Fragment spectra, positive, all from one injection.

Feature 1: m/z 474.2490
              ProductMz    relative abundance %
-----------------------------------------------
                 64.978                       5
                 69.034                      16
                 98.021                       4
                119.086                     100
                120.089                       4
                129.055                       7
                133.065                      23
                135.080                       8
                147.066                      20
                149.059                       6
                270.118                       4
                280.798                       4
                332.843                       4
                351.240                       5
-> Low-mass fragments fit 119.086 C9H11+. Formula candidates: C19H41NO10P+, score 0.11. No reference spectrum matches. tR 201 s.

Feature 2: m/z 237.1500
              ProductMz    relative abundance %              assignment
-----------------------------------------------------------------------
                 57.070                       5                 C4H9+
                 58.066                       5
                107.967                       4
                124.112                      22
                136.052                       7
                172.977                      18
                173.132                       7 C13H17+ (loss of CH2O2 + H2O)
                177.055                      10
                191.143                     100 C13H19O+ (loss of CH2O2)
                192.147                      14
                193.159                      14 C13H21O+ (loss of CO2)
                201.126                       4 C14H17O+ (loss of 2 H2O)
                219.138                      27 C14H19O2+ (loss of H2O)
                237.150                      25             precursor
-> Likely formula C14H20O3 ([M+H]+, ion C14H21O3+). tR 199 s.

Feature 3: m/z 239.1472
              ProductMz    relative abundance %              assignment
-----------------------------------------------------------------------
                 57.070                       8                 C4H9+
                 69.070                       7                 C5H9+
                 73.029                      17               C3H5O2+
                 83.086                       8                C6H11+
                 89.060                     100               C4H9O2+
                 95.085                       9                C7H11+
                 97.101                       7                C7H13+
                105.033                       7                C7H5O+
                123.080                      16               C8H11O+
                124.112                      25
                133.086                      38              C6H13O3+
                163.076                       6
                191.142                       7
                195.123                      18 C8H19O5+ (loss of C2H4O)
-> Likely formula C10H22O6 ([M+H]+, ion C10H23O6+). This scan alone may not settle the call. tR 199 s.
Chance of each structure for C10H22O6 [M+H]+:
  pentaethylene glycol, OCCOCCOCCOCCOCCO, p=0.22
  something else, p=0.78

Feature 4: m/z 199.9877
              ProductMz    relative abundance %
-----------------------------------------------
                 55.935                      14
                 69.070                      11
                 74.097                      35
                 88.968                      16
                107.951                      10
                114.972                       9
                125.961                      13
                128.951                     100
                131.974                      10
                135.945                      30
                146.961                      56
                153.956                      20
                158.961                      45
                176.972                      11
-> Reads as inorganic or metal-containing ion. tR 197 s.

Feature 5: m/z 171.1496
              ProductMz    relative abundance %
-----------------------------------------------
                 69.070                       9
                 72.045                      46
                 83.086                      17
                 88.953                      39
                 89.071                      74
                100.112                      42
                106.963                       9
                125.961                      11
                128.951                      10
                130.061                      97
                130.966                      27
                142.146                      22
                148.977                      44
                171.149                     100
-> Likely formula C9H18N2O ([M+H]+, ion C9H19N2O+). tR 203 s.

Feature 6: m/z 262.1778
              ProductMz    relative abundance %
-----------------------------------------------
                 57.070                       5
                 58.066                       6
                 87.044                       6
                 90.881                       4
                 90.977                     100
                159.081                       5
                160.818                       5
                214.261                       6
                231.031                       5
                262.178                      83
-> Composition C14H25NNaO2+; not identified further. Another ion of the same compound would help confirm this. Some main peaks are unassigned, so the spectrum may be mixed. tR 197 s.

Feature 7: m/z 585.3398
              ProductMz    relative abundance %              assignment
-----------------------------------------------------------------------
                 81.070                      16                 C6H9+
                 84.044                       4               C4H6NO+
                 84.081                       9               C5H10N+
                 99.044                       8               C5H7O2+
                102.092                      11              C5H12NO+
                115.039                       5               C5H7O3+
                123.117                      36                C9H15+
                159.066                      24              C7H11O4+
                202.108                      22             C9H16NO4+
                216.123                     100            C10H18NO4+
                217.127                      10
                324.218                       8            C18H30NO4+
                371.218                      18           C18H31N2O6+
                585.344                      19             precursor
-> Best ion formula, uncertain: C29H49N2O10+. tR 196 s.

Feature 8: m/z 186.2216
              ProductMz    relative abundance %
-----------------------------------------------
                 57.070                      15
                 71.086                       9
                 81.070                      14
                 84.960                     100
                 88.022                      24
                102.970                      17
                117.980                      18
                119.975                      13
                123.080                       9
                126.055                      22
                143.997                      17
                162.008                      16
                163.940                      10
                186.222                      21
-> Best ion formula, uncertain: C12H28N+. Some main peaks are unassigned, so the spectrum may be mixed. tR 201 s.

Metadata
Acquired on: Q Exactive
Study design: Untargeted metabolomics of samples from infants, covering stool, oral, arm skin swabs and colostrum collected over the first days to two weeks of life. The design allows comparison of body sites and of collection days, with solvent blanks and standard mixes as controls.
Run type: blank
Method: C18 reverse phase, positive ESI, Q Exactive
Keywords: SEED, untargeted metabolomics, fecal
Repository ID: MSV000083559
